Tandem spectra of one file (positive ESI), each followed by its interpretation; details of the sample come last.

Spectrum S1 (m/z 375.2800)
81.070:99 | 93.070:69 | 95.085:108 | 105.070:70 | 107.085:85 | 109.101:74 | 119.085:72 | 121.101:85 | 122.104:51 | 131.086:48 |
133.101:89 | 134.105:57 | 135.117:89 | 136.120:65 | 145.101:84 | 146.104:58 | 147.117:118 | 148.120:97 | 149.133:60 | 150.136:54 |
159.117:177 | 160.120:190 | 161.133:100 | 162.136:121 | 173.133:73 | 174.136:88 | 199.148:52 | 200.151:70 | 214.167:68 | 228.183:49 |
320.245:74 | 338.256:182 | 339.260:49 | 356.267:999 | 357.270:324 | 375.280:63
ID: Small ions: 173.133 C13H17+, 161.133 C12H17+, 159.117 C12H15+, 149.133 C11H17+, 147.117 C11H15+, 145.101 C11H13+, 135.117 C10H15+, 133.101 C10H13+, 121.101 C9H13+, 119.085 C9H11+, 109.101 C8H13+, 107.085 C8H11+, 105.070 C8H9+, 95.085 C7H11+, 93.070 C7H9+, 81.070 C6H9+. No confident formula. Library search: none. RT 4.7 min.

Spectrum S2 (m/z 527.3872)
66.883:28 | 75.027:861 "C3H7S+" | 81.070:52 "C6H9+" | 83.086:30 | 92.053:242 "C3H10NS+" | 95.085:56 "C7H11+" | 135.117:45 "C10H15+" | 140.068:121 | 147.116:53 "C11H15+" | 149.096:34 |
155.105:27 | 159.116:55 "C12H15+" | 174.094:113 "C8H16NOS+" | 199.148:49 "C15H19+" | 209.132:152 | 213.165:58 | 225.164:30 | 227.144:55 "C16H19O+" | 227.179:69 "C17H23+" | 229.158:37 |
253.196:56 "C19H25+" | 319.241:159 "C16H35N2O2S+" | 337.252:328 "C16H37N2O3S+" | 423.753:34 | 428.299:999 "C27H42NOS+ (C2H13NO3 lost)" | 429.300:63 | 446.308:292 "C27H44NO2S+ (C2H11NO2 lost)" | 456.940:33 | 464.318:135 "C27H46NO3S+ (C2H9NO lost)" | 482.328:212
ID: Likely formula C29H51NO4S ([M+NH4]+, ion C29H55N2O4S+). Likely class: Steroids and steroid derivatives. RT 5.1 min.

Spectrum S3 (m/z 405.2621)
81.070:31 "C6H9+" | 93.070:61 "C7H9+" | 95.086:83 "C7H11+" | 105.070:28 "C8H9+" | 107.086:60 "C8H11+" | 109.065:28 "C7H9O+" | 109.101:49 "C8H13+" | 119.085:32 "C9H11+" | 121.065:50 "C8H9O+" | 121.101:27 "C9H13+" |
123.080:31 "C8H11O+" | 131.085:28 "C10H11+" | 133.101:54 "C10H13+" | 145.101:55 "C11H13+" | 147.117:56 "C11H15+" | 149.096:24 "C10H13O+" | 157.101:59 "C12H13+" | 159.117:31 "C12H15+" | 161.096:27 "C11H13O+" | 173.096:66 "C12H13O+" |
173.133:24 "C13H17+" | 175.112:23 "C12H15O+" | 197.132:26 "C15H17+" | 209.133:58 "C16H17+" | 227.144:54 "C16H19O+" | 293.190:54 "C21H25O+" | 311.200:26 "C21H27O2+ (C3H10O3 lost)" | 333.220:147 "C24H29O+ (H8O4 lost)" | 351.232:242 "C24H31O2+ (3 H2O lost)" | 353.248:259 |
369.243:213 "C24H33O3+ (2 H2O lost)" | 371.258:263 | 373.080:25 | 375.249:101 | 387.251:117 "C24H35O4+ (H2O lost)" | 405.262:999 "C24H37O5+ precursor"
ID: Likely formula C24H36O5 ([M+H]+, ion C24H37O5+). Likely class: Steroids and steroid derivatives. RT 4.8 min.
Structure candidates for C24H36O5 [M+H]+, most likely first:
12% 7beta-hydroxy-3,12-dioxo-5beta-cholan-24-oate, CC(CCC(=O)O)C1CCC2C3C(O)CC4CC(=O)CCC4(C)C3CC(=O)C12C
4% 3alpha,12alpha-Dihydroxy-6-oxo-5beta-chol-7-en-24-oic Acid, CC(CCC(=O)O)C1CCC2C3=CC(=O)C4CC(O)CCC4(C)C3CC(O)C21C
84% something else

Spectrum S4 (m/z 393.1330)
50.028:13 | 57.071:18 | 67.055:70 "C5H7+" | 69.070:21 | 71.086:18 | 81.070:141 "C6H9+" | 93.070:18 | 95.085:138 "C7H11+" | 107.049:192 "C7H7O+" | 109.101:88 "C8H13+" |
117.071:15 | 123.117:22 | 137.132:16 | 145.102:18 | 147.044:94 "C9H7O2+" | 149.024:94 "C8H5O3+" | 150.027:34 | 151.148:24 | 167.034:146 "C8H7O4+" | 173.132:32 |
179.034:977 "C9H7O4+" | 180.037:33 | 197.044:698 "C9H9O5+" | 205.049:61 "C11H9O4+" | 236.270:17 | 287.091:747 "C16H15O5+" | 288.094:75 | 293.247:73 | 294.250:18 | 299.090:999 "C17H15O5+ (C6H6O lost)" |
300.094:83 | 310.259:17
ID: Tentatively methylphelligrin A, COc1cc2c(c(O)c1Cc1ccccc1O)C(=O)CC(c1ccc(O)cc1)O2 or a related isomer (C23H20O6, [M+H]+). Likely class: Diarylheptanoids. RT 5.6 min.
Structure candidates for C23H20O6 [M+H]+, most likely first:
17% COc1cc(O)c(Cc2ccccc2O)c(O)c1C(=O)C=Cc1ccc(O)cc1
14% methylphelligrin A, COc1cc2c(c(O)c1Cc1ccccc1O)C(=O)CC(c1ccc(O)cc1)O2
11% Methylphelligrin B, COc1cc(O)c2c(c1Cc1ccccc1O)OC(c1ccc(O)cc1)CC2=O
10% COc1cc(O)c(Cc2ccccc2O)c2c1C(=O)CC(c1ccc(O)cc1)O2 (in silico)
48% something else

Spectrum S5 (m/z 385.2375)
55.054:24 "C4H7+" | 81.070:24 "C6H9+" | 93.070:28 "C7H9+" | 95.086:69 "C7H11+" | 97.065:30 "C6H9O+" | 105.070:29 "C8H9+" | 107.086:24 "C8H11+" | 109.101:22 "C8H13+" | 113.096:25 "C7H13O+" | 121.101:29 "C9H13+" |
131.085:16 "C10H11+" | 133.101:25 "C10H13+" | 135.117:20 "C10H15+" | 145.101:34 "C11H13+" | 147.117:34 "C11H15+" | 155.086:20 "C12H11+" | 157.101:56 "C12H13+" | 159.117:30 "C12H15+" | 173.096:82 "C12H13O+" | 183.116:26 "C14H15+" |
195.117:17 "C15H15+" | 201.128:34 "C14H17O+" | 207.116:29 "C16H15+" | 216.115:36 "C14H16O2+•" | 266.165:20 | 267.172:16 | 299.929:16 | 323.200:60 "C22H27O2+ (C2H6O2 lost)" | 331.232:17 | 341.210:18 "C22H29O3+ (C2H4O lost)" |
349.219:17 | 361.169:26 | 367.226:203 "C24H31O3+ (H2O lost)" | 367.299:71 | 368.231:21 | 385.237:999 "C24H33O4+ precursor"
ID: Best ion formula, uncertain: C24H33O4+. RT 4.9 min.

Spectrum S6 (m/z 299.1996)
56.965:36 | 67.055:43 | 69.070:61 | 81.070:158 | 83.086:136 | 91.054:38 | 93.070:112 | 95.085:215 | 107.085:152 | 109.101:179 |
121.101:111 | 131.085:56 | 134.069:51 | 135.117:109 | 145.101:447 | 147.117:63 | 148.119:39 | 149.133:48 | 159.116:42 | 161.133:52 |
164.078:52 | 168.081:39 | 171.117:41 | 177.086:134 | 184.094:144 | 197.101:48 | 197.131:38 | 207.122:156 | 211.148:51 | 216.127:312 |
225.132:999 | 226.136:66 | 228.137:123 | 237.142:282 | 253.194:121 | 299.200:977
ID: Best ion formula, uncertain: C20H27O2+. RT 5.2 min.

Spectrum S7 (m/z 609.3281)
59.023:48 | 140.068:104 | 180.102:999 "C10H14NO2+" | 287.139:112 "C16H19N2O3+" | 305.149:362 "C16H21N2O4+" | 343.165:57 "C19H23N2O4+" | 387.204:53 "C20H27N4O4+" | 466.238:81 "C31H32NO3+"
ID: Best ion formula, uncertain: C33H45N4O7+. Likely class: Tetrapyrroles and derivatives. RT 4.7 min.
Structure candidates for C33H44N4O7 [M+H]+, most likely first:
13% CCC1=C(C)C(Cc2[nH]c(Cc3[nH]c(CC4NC(=O)C(C)=C4CCO)c(C)c3CCC(=O)O)c(CCC(=O)O)c2C)NC1=O
87% something else

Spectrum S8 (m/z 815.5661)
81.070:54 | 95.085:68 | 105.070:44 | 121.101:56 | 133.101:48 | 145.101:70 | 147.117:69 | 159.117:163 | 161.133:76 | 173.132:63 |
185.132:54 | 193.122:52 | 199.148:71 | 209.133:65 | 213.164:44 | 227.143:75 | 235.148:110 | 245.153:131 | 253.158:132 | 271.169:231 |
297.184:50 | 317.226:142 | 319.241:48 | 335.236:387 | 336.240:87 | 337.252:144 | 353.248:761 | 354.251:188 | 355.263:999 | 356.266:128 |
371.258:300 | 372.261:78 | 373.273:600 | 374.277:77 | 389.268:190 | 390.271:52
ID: Small ions: 173.132 C13H17+, 161.133 C12H17+, 159.117 C12H15+, 147.117 C11H15+, 145.101 C11H13+, 121.101 C9H13+, 95.085 C7H11+, 81.070 C6H9+. No confident formula. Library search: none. RT 4.6 min.

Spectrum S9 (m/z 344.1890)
57.070:253 "C4H9+" | 67.055:87 "C5H7+" | 71.086:231 "C5H11+" | 76.022:55 "C2H6NS+" | 77.006:996 "C2H5OS+" | 81.070:361 "C6H9+" | 85.101:171 "C6H13+" | 88.039:237 "C3H6NO2+" | 93.070:86 "C7H9+" | 94.032:948 "C2H8NOS+" |
95.086:329 "C7H11+" | 96.045:81 "C5H6NO+" | 99.026:54 "C5H7S+" | 105.070:55 "C8H9+" | 122.027:159 "C3H8NO2S+" | 133.101:61 "C10H13+" | 135.117:87 "C10H15+" | 137.132:57 "C10H17+" | 139.021:160 "C7H7OS+" | 147.117:79 "C11H15+" |
155.143:475 "C10H19O+" | 175.149:65 "C13H19+" | 177.164:69 "C13H21+" | 222.185:999 "C14H24NO+" | 223.169:302 "C14H23O2+" | 223.188:68 | 237.130:63 "C14H21OS+" | 239.147:911 "C14H23OS+" | 240.196:250 "C14H26NO2+" | 255.142:58 |
258.153:95 "C13H24NO2S+ (C4H6O2 lost)" | 280.173:176 "C16H26NOS+ (CH2O2 + H2O lost)" | 308.167:72 "C17H26NO2S+ (2 H2O lost)" | 326.179:73 "C17H28NO3S+ (H2O lost)" | 326.306:74 | 344.189:897 "C17H30NO4S+ precursor"
ID: Likely formula C17H29NO4S ([M+H]+, ion C17H30NO4S+). A better scan would help confirm this. RT 4.8 min.

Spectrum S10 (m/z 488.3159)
60.081:40 "C3H10N+" | 63.039:30 | 74.097:454 "C4H12N+" | 87.051:36 | 103.039:53 "C4H7O3+" | 107.086:48 "C8H11+" | 119.085:180 "C9H11+" | 121.101:40 "C9H13+" | 135.117:53 "C10H15+" | 147.116:41 "C11H15+" |
149.132:45 "C11H17+" | 162.112:999 "C7H16NO3+" | 163.115:158 | 187.149:37 | 191.179:46 "C14H23+" | 447.243:67 | 488.317:528 "C27H47NNaO3S+ precursor"
ID: Tentatively CSCCNC(=O)CCC(C)C1CCC2C3CCC4CC(O)CCC4(C)C3CC(O)C12C or a related isomer (C27H47NO3S, [M+Na]+). Likely class: Steroids and steroid derivatives. Another ion of the same compound would help confirm this. RT 5.5 min.

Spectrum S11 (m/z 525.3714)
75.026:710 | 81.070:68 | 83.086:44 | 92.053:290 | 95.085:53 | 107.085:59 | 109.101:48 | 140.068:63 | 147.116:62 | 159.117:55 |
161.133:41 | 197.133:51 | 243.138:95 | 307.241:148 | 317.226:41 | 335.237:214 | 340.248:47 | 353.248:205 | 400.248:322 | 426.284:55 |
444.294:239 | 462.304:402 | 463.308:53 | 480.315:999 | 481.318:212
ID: Losses from the precursor: C2H7N to 480.315. Small ions: 159.117 C12H15+, 147.116 C11H15+, 107.085 C8H11+, 95.085 C7H11+, 81.070 C6H9+. Ranked ion formulas (unconfirmed): C29H53N2O4S+, score 0.47. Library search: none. RT 4.9 min.

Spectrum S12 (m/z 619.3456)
60.998:29 | 140.068:140 "C5H11NNaO2+" | 148.073:199 "C7H11NNaO+" | 179.968:31 | 196.041:33 | 202.084:962 "C10H13NNaO2+" | 203.088:57 | 315.167:999 | 316.171:128 | 327.167:246 |
349.219:35 | 619.345:44 "C33H48N4NaO6+ precursor"
ID: Likely Stercobilinogen, CCC1C(=O)NC(Cc2[nH]c(Cc3[nH]c(CC4NC(=O)C(C)C4CC)c(C)c3CCC(=O)O)c(CCC(=O)O)c2C)C1C (C33H48N4O6, [M+Na]+). RT 5.2 min.
Structure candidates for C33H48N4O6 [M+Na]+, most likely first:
77% Stercobilinogen, CCC1C(=O)NC(Cc2[nH]c(Cc3[nH]c(CC4NC(=O)C(C)C4CC)c(C)c3CCC(=O)O)c(CCC(=O)O)c2C)C1C
23% something else

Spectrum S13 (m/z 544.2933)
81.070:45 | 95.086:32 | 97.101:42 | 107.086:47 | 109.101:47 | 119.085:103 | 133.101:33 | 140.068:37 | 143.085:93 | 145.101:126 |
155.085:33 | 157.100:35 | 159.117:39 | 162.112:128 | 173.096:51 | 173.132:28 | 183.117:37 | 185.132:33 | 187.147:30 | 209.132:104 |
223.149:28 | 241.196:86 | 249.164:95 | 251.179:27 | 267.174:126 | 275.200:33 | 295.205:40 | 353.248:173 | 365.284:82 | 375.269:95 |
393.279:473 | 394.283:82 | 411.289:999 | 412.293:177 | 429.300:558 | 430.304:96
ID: Likely formula C27H42O8S ([M+NH4]+, ion C27H46NO8S+). RT 4.8 min.

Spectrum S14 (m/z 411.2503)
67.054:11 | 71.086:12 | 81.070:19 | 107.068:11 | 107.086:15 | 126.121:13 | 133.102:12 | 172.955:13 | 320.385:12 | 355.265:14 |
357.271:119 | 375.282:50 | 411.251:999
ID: The ion is C24H36NaO4+. Another ion of the same compound would help confirm this. RT 5.5 min.

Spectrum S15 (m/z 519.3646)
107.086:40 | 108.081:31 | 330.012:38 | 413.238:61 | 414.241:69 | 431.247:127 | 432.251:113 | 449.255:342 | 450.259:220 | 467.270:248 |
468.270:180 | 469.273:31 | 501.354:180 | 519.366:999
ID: Best ion formula, uncertain: C29H52NaO6+. A better scan would help confirm this. RT 5.1 min.

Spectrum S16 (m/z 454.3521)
63.075:32 | 69.070:46 "C5H9+" | 81.070:40 "C6H9+" | 83.050:51 "C5H7O+" | 85.028:45 "C4H5O2+" | 88.018:39 | 91.054:38 "C7H7+" | 95.085:72 "C7H11+" | 96.920:41 | 105.069:49 "C8H9+" |
107.086:48 "C8H11+" | 109.101:148 "C8H13+" | 112.028:43 | 123.055:295 | 147.117:47 "C11H15+" | 159.116:45 "C12H15+" | 192.949:40 | 269.753:51 | 355.263:251 "C24H35O2+ (C2H13NO3 lost)" | 356.267:94 |
373.273:99 "C24H37O3+ (C2H11NO2 lost)" | 447.344:54 | 454.352:999 "C26H48NO5+ precursor"
ID: Best ion formula, uncertain: C26H48NO5+. A better scan would help confirm this. RT 4.9 min.
Structure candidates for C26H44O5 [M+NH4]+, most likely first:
6% CCC1C(O)C2C3CCC(C(C)CCC(=O)O)C3(C)CC(O)C2C2(C)CCC(O)CC12
5% CCOC(=O)CCC(C)C1CCC2C3C(O)C(O)C4CC(O)CCC4(C)C3CCC12C
89% something else

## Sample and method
Organism or sample type: Mus musculus
MS platform: Q Exactive
Preparation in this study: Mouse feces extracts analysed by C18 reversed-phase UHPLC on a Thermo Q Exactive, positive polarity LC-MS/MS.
Material: feces
Medium: high-fat diet
Genotype: wild type
Study: SEED - Fpr1
